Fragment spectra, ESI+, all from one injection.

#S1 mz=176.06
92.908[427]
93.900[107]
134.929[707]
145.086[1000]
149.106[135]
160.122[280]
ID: Reads as inorganic or metal-containing ion. A better scan would help confirm this. (p = 0.78). RT 1060 s.

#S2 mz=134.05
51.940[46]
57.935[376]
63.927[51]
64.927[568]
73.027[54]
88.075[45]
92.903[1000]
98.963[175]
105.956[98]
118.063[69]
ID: Reads as inorganic or metal-containing ion. (p = 0.80). RT 1060 s.

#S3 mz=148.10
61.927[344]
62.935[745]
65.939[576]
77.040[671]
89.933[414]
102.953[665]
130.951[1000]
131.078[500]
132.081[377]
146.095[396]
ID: Reads as inorganic or metal-containing ion. A better scan would help confirm this. (p = 0.78). RT 1060 s.

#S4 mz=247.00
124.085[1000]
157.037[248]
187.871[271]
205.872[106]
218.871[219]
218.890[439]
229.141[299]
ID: Reads as inorganic or metal-containing ion. A better scan would help confirm this. (p = 0.78). RT 1060 s.

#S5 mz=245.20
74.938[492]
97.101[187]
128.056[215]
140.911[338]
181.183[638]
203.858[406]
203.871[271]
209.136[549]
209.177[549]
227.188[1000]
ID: Reads as inorganic or metal-containing ion. A better scan would help confirm this. (p = 0.78). RT 1059 s.

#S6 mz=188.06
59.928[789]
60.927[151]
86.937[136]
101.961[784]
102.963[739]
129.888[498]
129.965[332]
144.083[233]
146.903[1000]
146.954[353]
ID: Reads as inorganic or metal-containing ion. (p = 0.80). RT 1060 s.

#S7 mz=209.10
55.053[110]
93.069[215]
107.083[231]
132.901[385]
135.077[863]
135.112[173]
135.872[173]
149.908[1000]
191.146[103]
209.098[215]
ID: Reads as inorganic or metal-containing ion. A better scan would help confirm this. (p = 0.78). RT 1059 s.

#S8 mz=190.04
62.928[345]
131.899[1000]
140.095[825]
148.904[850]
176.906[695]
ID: Reads as inorganic or metal-containing ion. A better scan would help confirm this. (p = 0.78). RT 1060 s.

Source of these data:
Organism or sample type: Mus musculus
Instrument: ABI Sciex 5600 TripleTOF
Study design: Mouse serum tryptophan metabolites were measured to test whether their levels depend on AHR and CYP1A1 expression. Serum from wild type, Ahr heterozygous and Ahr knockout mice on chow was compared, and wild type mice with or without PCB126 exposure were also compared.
Genotype: wild type
Treatment: untreated control
Material: serum
Sample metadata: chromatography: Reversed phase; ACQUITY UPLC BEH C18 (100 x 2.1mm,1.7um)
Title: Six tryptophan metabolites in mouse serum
